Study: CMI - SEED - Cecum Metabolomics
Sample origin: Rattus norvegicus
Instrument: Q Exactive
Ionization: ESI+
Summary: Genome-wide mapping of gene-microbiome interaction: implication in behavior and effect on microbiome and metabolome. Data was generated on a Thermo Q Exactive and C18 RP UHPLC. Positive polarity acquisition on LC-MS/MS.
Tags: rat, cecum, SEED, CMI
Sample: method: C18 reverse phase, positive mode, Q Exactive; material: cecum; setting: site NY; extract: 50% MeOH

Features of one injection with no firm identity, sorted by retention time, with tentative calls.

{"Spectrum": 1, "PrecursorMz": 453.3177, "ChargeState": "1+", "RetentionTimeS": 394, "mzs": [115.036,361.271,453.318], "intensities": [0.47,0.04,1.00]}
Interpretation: Ion C24H46NaO6+, likely [M+Na]+ of C24H46O6; structure open.
Chance of each structure for C24H46O6 [M+Na]+: Sorbitan stearate, CCCCCCCCCCCCCCCCCC(=O)OCC(O)C1OCC(O)C1O 0.32; not listed 0.68

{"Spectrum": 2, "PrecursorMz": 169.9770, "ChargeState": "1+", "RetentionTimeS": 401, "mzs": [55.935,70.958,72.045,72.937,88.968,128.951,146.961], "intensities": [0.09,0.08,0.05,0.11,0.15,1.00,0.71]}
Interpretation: Likely inorganic or metal-containing ion.

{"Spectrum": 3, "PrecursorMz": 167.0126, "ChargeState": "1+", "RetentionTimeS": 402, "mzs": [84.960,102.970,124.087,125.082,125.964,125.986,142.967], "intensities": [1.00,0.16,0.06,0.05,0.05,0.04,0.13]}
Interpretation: Likely inorganic or metal-containing ion.

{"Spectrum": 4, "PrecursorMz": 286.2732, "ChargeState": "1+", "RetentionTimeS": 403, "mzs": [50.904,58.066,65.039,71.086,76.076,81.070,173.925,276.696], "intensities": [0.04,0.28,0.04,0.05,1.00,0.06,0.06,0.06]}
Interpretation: Main product ions: 76.076 C3H10NO+, 58.066 C3H8N+. [M+H]+ of C17H35NO2; a weak lead is N-(2-hydroxypropyl)tetradecanamide, CCCCCCCCCCCCCC(=O)NCC(C)O or something close to it. Class: Fatty Acyls.
Chance of each structure for C17H35NO2 [M+H]+: N-(2-hydroxypropyl)tetradecanamide, CCCCCCCCCCCCCC(=O)NCC(C)O 0.56; not listed 0.44

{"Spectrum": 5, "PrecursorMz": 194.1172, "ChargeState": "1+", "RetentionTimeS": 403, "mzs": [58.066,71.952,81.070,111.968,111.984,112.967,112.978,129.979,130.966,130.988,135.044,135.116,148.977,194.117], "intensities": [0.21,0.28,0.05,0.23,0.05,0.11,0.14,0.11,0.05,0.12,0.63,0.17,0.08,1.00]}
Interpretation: Neutral losses: C3H9N to 135.044. Ion C11H16NO2+, likely [M]+ of C11H16NO2; structure open.

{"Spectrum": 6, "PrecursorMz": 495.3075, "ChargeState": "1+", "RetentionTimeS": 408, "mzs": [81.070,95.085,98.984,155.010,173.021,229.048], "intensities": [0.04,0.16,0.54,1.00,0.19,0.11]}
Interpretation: Ion C24H48O8P+, likely [M+H]+ of C24H47O8P; structure open. Class: Glycerophospholipids.

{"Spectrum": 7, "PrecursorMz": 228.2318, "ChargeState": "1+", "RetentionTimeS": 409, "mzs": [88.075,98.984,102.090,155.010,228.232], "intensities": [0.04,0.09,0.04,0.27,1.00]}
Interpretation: The ion is C14H30NO+. This scan alone may not settle the call.

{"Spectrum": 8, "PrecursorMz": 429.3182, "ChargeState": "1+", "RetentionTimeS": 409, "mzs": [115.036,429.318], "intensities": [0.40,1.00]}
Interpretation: Best ion formula, uncertain: C22H46NaO6+.

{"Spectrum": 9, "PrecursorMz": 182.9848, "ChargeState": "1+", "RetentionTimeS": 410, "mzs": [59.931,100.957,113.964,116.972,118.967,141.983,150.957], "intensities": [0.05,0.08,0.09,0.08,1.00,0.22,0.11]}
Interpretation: Likely inorganic or metal-containing ion.

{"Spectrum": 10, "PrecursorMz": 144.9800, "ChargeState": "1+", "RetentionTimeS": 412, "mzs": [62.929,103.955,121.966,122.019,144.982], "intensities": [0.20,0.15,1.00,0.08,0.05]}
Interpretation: Likely inorganic or metal-containing ion. This scan alone may not settle the call.

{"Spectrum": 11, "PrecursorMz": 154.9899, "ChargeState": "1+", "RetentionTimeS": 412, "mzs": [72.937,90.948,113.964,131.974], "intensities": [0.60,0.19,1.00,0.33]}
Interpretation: Likely inorganic or metal-containing ion.

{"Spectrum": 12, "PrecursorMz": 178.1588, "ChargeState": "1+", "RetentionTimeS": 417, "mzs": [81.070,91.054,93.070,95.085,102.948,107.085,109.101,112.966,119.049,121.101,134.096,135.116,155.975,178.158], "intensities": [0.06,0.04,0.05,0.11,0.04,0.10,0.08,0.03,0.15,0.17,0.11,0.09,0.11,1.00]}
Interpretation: Best ion formula, uncertain: C12H20N+.

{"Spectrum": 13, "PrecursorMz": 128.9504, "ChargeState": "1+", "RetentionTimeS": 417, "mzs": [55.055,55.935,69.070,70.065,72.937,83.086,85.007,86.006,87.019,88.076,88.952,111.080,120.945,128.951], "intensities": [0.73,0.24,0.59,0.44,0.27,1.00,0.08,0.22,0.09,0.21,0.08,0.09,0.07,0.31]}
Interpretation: Likely iron adduct ion: FeC2H3NO2+. This scan alone may not settle the call.

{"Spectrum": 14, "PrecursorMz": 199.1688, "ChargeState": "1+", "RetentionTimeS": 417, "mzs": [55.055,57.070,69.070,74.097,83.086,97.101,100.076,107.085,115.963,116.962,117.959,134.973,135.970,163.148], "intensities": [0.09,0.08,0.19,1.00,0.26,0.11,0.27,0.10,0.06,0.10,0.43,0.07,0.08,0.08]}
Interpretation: Ion C12H23O2+, likely [M+H]+ of C12H22O2; structure open. Much of the strong signal is not assigned to this ion.

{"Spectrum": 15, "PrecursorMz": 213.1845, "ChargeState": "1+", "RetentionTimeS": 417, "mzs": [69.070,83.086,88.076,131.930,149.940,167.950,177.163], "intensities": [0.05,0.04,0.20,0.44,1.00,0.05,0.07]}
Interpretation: Likely inorganic or metal-containing ion.

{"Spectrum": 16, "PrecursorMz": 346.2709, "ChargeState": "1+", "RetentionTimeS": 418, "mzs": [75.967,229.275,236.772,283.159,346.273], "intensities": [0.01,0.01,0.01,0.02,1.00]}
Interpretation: The ion is C20H37NNaO2+. This ion alone may not settle the call.

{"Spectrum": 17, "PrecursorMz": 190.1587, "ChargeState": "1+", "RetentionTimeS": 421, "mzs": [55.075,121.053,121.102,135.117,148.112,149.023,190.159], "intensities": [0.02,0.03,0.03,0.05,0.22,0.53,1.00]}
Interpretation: Neutral losses: C3H6 to 148.112. The ion is C13H20N+. This scan alone may not settle the call.

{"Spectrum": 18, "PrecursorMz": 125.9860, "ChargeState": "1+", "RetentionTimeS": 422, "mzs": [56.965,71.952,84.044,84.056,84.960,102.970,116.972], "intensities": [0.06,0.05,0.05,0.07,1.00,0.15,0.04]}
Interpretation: Likely calcium adduct ion: CaC3H4NO2+.

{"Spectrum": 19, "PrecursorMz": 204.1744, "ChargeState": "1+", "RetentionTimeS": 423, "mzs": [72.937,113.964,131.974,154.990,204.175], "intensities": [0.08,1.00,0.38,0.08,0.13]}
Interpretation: Best ion formula, uncertain: C14H22N+. This ion alone may not settle the call. Much of the strong signal is not assigned to this ion.

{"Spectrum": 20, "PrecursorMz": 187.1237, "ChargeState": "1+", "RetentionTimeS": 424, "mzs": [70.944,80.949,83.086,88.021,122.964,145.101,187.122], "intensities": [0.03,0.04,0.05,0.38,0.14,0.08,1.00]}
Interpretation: Fragments with one fitting formula: 145.101 C11H13+, 83.086 C6H11+. No confident formula. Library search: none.

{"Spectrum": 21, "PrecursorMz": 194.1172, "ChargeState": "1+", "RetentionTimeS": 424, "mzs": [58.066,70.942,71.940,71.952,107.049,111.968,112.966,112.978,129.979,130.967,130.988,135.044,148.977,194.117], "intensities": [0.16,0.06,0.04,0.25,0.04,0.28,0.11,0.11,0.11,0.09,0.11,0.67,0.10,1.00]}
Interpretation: Neutral losses: C3H9N to 135.044. Ion C11H16NO2+, likely [M]+ of C11H16NO2; structure open.

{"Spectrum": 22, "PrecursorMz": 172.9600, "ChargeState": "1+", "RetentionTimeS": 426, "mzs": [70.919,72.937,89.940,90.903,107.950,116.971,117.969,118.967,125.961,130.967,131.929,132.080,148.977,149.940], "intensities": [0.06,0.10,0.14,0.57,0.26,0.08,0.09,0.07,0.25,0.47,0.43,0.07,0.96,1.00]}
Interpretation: Likely inorganic or metal-containing ion.

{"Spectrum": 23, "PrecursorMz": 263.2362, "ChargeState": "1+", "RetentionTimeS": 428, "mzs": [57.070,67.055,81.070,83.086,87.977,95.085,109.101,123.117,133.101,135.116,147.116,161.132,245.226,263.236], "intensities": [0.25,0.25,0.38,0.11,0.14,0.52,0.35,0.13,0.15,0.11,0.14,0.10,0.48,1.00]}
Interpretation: Neutral losses: H2O to 245.226. Assigned ions: 245.226 C18H29+, 95.085 C7H11+, 81.070 C6H9+. The ion is C18H31O+. Class: Fatty Acyls.

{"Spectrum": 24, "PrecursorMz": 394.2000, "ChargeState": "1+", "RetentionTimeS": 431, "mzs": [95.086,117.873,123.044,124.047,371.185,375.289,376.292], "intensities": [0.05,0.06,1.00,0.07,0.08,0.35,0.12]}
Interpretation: Fragments with one fitting formula: 123.044 C7H7O2+, 95.086 C7H11+. No confident formula. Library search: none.

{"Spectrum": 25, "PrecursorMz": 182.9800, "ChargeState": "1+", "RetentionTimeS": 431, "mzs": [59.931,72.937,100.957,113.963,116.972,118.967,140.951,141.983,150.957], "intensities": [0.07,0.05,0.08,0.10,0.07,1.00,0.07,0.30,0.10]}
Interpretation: Likely inorganic or metal-containing ion.

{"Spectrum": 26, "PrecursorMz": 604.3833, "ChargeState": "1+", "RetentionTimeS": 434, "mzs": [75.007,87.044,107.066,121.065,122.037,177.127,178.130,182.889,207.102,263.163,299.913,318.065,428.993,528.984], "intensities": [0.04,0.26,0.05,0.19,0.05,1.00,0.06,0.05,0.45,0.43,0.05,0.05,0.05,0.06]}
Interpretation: [M+NH4]+ of C34H50O8, probably Cc1cc(CCC(=O)OCCOCCOCCOC(=O)CCc2cc(C)c(O)c(C(C)(C)C)c2)cc(C(C)(C)C)c1O. Class: Benzene and substituted derivatives.
Chance of each structure for C34H50O8 [M+NH4]+: Cc1cc(CCC(=O)OCCOCCOCCOC(=O)CCc2cc(C)c(O)c(C(C)(C)C)c2)cc(C(C)(C)C)c1O 0.83; not listed 0.17

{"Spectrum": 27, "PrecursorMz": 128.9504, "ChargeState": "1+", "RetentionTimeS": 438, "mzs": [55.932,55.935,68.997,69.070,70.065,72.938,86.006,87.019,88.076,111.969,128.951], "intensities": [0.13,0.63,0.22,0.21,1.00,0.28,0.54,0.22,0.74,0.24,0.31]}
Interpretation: Likely iron adduct ion: FeC2H3NO2+. This scan alone may not settle the call.

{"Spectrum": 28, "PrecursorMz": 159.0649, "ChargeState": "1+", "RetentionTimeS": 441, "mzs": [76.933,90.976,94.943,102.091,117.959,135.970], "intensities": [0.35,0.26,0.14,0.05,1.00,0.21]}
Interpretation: Likely inorganic or metal-containing ion.

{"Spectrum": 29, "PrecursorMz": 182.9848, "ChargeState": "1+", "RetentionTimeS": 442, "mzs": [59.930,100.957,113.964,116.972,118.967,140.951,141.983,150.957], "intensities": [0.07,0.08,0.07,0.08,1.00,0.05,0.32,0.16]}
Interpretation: Likely inorganic or metal-containing ion.
